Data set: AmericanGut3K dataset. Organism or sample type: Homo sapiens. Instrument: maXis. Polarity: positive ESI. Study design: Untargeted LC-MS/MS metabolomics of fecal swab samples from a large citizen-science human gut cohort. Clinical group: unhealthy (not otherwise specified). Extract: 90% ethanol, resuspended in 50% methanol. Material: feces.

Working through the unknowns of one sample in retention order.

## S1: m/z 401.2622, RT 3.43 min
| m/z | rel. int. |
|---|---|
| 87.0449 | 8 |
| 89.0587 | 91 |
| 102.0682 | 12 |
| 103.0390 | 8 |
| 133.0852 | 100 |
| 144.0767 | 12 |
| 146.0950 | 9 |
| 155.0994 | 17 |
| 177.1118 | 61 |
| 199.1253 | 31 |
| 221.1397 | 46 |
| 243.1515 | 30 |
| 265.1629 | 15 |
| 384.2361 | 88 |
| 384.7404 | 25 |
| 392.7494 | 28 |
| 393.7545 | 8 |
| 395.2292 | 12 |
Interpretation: Fragments with one fitting formula: 133.0852 C6H13O3+, 103.0390 C4H7O3+. Commonly read as 133.0852 (polyethylene glycol unit), though other structures fit.

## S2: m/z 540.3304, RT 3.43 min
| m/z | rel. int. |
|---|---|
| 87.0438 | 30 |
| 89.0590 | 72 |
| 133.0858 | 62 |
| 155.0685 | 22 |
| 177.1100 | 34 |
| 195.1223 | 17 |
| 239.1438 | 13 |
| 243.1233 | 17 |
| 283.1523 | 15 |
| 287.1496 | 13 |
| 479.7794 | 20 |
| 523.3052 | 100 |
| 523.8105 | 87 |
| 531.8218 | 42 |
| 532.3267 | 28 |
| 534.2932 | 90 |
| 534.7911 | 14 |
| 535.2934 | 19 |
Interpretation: Fragments with one fitting formula: 133.0858 C6H13O3+, 89.0590 C4H9O2+, 87.0438 C4H7O2+. Commonly read as 133.0858 (polyethylene glycol unit), 89.0590 (polyethylene glycol unit), though other structures fit.

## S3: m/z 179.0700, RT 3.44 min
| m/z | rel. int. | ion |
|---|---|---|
| 121.0279 | 100 | C7H5O2+ loss of C3H6O |
| 179.0705 | 66 | precursor |
Interpretation: Likely formula C10H10O3 ([M+H]+, ion C10H11O3+). Estimated probability 0.84.

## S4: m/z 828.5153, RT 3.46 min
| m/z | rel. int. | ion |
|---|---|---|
| 87.0436 | 4 | C4H7O2+ |
| 89.0595 | 24 | C4H9O2+ |
| 90.0623 | 3 |  |
| 133.0843 | 33 |  |
| 134.0911 | 1 |  |
| 175.0977 | 2 |  |
| 177.1122 | 8 | C8H17O4+ |
| 221.1379 | 3 | C10H21O5+ |
| 265.1683 | 2 |  |
| 481.1127 | 1 |  |
| 649.8211 | 2 |  |
| 811.4865 | 11 | C36H75O19+ loss of NH3 |
| 812.4987 | 7 |  |
| 828.5162 | 100 | precursor |
Interpretation: Ion formula probably C36H78NO19+. A better scan would help confirm this. Estimated probability 0.73.

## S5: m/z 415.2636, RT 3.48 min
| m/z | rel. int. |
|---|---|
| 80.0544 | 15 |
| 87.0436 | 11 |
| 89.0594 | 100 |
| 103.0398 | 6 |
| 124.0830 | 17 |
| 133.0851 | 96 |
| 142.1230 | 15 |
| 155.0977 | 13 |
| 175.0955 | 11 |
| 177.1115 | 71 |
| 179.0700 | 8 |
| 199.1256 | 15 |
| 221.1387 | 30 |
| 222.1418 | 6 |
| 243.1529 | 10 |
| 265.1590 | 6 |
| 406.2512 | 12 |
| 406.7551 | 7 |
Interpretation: Fragments with one fitting formula: 89.0594 C4H9O2+, 87.0436 C4H7O2+. Commonly read as 89.0594 (polyethylene glycol unit), though other structures fit.

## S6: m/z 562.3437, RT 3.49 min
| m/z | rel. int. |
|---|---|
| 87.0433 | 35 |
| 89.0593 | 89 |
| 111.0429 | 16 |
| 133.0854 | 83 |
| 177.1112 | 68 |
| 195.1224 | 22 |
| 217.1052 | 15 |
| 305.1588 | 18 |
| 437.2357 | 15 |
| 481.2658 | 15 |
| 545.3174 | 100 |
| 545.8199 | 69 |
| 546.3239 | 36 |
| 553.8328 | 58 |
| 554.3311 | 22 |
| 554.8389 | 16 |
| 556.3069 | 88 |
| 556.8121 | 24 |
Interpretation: The ion is C24H52NO13+. A better scan would help confirm this.

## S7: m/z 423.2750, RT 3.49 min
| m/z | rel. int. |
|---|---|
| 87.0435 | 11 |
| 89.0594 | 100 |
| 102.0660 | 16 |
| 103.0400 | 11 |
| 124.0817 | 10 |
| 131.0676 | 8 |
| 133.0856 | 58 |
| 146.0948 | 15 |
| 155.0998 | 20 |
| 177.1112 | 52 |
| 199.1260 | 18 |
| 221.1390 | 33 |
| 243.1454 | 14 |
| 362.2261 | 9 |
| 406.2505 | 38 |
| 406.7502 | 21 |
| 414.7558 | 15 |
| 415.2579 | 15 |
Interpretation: Candidate ion formulas, none certain: C17H39N6O4S+ 0.55; C24H39O6+ 0.14. Top candidate: [M+H]+ of C17H38N6O4S. Under C17H39N6O4S+: fragments: 199.1260 C10H19N2S+, 102.0660 C3H8N3O+, 87.0435 C4H7O2+.

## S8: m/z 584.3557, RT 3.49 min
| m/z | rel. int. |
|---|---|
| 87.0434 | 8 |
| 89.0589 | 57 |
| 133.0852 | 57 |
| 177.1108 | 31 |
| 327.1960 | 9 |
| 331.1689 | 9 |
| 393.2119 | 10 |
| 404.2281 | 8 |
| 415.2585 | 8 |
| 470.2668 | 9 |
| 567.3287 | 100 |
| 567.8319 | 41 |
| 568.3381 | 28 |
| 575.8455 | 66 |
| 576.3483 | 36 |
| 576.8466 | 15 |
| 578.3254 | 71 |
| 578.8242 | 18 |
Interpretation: Precursor loses NH3 to 567.3287. Fragments with one fitting formula: 133.0852 C6H13O3+, 89.0589 C4H9O2+, 87.0434 C4H7O2+. Commonly read as 133.0852 (polyethylene glycol unit), 89.0589 (polyethylene glycol unit), though other structures fit.
